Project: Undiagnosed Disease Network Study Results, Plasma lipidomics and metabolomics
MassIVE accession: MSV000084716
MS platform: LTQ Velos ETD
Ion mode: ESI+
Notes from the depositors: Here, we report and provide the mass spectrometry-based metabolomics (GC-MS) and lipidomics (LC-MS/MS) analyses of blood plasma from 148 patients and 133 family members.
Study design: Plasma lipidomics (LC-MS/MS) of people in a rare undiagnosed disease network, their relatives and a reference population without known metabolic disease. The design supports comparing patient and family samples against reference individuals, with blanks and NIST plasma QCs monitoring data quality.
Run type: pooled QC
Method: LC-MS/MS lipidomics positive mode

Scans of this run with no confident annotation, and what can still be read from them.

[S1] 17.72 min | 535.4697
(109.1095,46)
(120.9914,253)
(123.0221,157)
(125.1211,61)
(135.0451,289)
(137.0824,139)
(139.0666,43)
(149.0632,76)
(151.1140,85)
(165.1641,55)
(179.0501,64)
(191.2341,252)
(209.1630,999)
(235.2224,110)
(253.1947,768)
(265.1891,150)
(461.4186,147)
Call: The ion is C34H63O4+. A better scan would help confirm this.

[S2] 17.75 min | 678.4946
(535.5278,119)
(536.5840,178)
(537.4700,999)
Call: Best ion formula, uncertain: C36H71NO8P+. The selected precursor is its M+2 isotope peak.

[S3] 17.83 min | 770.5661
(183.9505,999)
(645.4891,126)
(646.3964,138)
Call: Best ion formula, uncertain: C43H81NO8P+. A better scan would help confirm this. Some main peaks are unassigned, so the spectrum may be mixed.

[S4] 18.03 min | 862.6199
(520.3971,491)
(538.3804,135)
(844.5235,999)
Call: The ion is C46H88NO13+. A better scan would help confirm this. Some main peaks are unassigned, so the spectrum may be mixed.

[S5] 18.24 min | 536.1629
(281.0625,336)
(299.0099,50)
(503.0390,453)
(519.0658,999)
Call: Likely siloxane background ion. A better scan would help confirm this. (p = 0.93)

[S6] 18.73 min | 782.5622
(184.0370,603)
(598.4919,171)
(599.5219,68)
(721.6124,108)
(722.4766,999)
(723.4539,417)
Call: Best ion formula, uncertain: C44H81NO8P+. Some main peaks are unassigned, so the spectrum may be mixed.

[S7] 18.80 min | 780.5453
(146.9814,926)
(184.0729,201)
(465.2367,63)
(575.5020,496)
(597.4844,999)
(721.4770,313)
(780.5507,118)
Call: C42H80NNaO8P+; most likely C42H80NO8P as [M+Na]+. No structure assigned. Class: Glycerophospholipids. (p = 0.83).
Annotated peaks: 146.9814 C2H5NaO4P+ | 465.2367 C23H39NaO6P+ | 721.4770 C39H71NaO8P+ | 780.5507 C42H80NNaO8P+ precursor

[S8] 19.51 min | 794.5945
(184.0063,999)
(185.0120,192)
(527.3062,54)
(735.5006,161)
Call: A weak lead: PC 38:4, C46H84NO8P, [M+H-H2O]+. The selected precursor is its M+2 isotope peak. (p = 0.63)

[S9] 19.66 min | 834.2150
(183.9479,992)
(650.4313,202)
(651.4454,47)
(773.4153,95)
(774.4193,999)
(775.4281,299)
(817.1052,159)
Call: Likely siloxane background ion. A better scan would help confirm this. (p = 0.93)

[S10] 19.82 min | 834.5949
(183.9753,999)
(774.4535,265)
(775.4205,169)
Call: Best ion formula, uncertain: C48H85NO8P+. A better scan would help confirm this. (p = 0.71)

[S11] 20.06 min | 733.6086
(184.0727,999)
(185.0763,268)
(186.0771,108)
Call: Best ion formula, uncertain: C41H84N2O6P+. The selected precursor is its M+2 isotope peak. (p = 0.66)

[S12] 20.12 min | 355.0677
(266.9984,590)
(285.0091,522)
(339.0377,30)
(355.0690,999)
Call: Likely siloxane background ion. (p = 0.95)

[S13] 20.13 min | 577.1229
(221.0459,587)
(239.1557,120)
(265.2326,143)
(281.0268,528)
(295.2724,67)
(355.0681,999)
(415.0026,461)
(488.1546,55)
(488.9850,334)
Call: Likely siloxane background ion. A better scan would help confirm this. (p = 0.93)

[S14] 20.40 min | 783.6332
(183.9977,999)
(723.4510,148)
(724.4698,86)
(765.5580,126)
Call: The ion is C45H88N2O6P+. A better scan would help confirm this. Some main peaks are unassigned, so the spectrum may be mixed.

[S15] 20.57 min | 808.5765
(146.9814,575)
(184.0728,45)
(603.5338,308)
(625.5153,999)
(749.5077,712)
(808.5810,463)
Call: Best ion formula, uncertain: C44H84NNaO8P+. Class: Glycerophospholipids. (p = 0.64).
Annotated peaks: 146.9814 C2H5NaO4P+ | 603.5338 C39H71O4+ | 749.5077 C41H75NaO8P+ | 808.5810 C44H84NNaO8P+ precursor

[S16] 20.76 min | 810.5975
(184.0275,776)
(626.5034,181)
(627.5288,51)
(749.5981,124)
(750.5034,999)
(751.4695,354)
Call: Best ion formula, uncertain: C46H85NO8P+. A better scan would help confirm this. Some main peaks are unassigned, so the spectrum may be mixed.

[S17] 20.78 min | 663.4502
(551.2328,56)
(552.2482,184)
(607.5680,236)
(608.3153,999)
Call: The ion is C42H64O4P+. A better scan would help confirm this. Some main peaks are unassigned, so the spectrum may be mixed.

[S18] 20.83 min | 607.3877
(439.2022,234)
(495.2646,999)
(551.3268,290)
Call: C38H56O4P+; most likely C38H55O4P as [M+H]+. No structure assigned. Class: Organic phosphoric acids and derivatives. (p = 0.88).
Chance of each structure for C38H55O4P [M+H]+: CC(C)(C)c1ccc(OP(=O)(Oc2ccc(C(C)(C)C)cc2C(C)(C)C)Oc2ccc(C(C)(C)C)cc2C(C)(C)C)cc1 (in silico) 0.16 | (2-tert-butylphenyl) bis(2,4-ditert-butylphenyl) phosphate, CC(C)(C)c1ccc(OP(=O)(Oc2ccccc2C(C)(C)C)Oc2ccc(C(C)(C)C)cc2C(C)(C)C)c(C(C)(C)C)c1 0.04 | none of these 0.80
Annotated peaks: 439.2022 C26H32O4P+ | 495.2646 C30H40O4P+ | 551.3268 C34H48O4P+

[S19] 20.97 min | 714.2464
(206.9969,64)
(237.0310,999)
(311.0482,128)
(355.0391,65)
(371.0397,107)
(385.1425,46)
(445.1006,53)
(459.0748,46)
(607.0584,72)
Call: Ranked ion formulas (unconfirmed): C34H40N3O14+ 0.10. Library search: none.

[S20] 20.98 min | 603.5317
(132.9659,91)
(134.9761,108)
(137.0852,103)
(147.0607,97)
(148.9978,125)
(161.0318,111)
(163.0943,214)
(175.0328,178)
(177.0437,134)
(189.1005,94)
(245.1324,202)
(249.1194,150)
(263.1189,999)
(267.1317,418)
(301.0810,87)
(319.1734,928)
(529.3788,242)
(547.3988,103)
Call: The ion is C39H71O4+. A better scan would help confirm this. Some main peaks are unassigned, so the spectrum may be mixed.

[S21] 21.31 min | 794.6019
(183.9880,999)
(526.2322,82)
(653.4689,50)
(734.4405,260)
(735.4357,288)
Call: Best ion formula, uncertain: C46H85NO7P+.

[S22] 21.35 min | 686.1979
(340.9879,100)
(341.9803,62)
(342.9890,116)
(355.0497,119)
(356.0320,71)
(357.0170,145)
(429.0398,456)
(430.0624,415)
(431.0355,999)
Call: Likely siloxane background ion. A better scan would help confirm this. (p = 0.93)

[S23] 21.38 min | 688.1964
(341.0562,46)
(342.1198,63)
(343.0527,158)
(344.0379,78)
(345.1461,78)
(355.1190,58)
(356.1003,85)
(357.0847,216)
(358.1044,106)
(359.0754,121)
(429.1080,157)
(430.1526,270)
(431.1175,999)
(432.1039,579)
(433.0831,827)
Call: Ranked ion formulas (unconfirmed): C34H35NNaO13+ 0.09. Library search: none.

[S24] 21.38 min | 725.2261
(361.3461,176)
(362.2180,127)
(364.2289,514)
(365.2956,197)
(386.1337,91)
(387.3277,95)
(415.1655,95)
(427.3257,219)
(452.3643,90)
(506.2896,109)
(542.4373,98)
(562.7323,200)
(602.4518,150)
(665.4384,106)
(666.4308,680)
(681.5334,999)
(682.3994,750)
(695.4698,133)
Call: Best ion formula, uncertain: C33H41O18+. A better scan would help confirm this. Some main peaks are unassigned, so the spectrum may be mixed.

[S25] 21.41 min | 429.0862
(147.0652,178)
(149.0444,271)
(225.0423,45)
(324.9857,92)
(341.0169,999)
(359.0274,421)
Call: Likely siloxane background ion. (p = 0.95)
